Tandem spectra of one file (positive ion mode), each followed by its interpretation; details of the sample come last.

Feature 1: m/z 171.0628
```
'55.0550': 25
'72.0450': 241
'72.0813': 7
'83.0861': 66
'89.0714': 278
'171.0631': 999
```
Tentative composition C6H12NaO4+. Eluted at 17.1 min.

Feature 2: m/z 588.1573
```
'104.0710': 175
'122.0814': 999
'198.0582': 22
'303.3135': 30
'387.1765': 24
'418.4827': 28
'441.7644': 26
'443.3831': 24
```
Small ions: 122.0814 C4H12NO3+, 104.0710 C4H10NO2+. Eluted at 17.1 min.

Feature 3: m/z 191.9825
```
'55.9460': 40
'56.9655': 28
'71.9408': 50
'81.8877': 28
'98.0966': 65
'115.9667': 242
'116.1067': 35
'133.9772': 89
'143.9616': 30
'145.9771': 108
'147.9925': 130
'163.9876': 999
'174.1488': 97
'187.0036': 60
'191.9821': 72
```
Reads as inorganic or metal-containing ion. Estimated probability 0.80. Eluted at 17.1 min.

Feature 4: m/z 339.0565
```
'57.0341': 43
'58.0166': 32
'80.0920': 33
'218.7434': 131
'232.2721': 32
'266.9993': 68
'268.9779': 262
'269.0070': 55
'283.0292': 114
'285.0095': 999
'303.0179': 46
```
Reads as siloxane background ion. Estimated probability 0.95. Eluted at 17.2 min.

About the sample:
MS platform: Q Exactive HF
Preparation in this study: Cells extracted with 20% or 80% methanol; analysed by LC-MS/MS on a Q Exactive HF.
Sample: extract: 20% methanol; run type: medium control; medium: BG11
Title: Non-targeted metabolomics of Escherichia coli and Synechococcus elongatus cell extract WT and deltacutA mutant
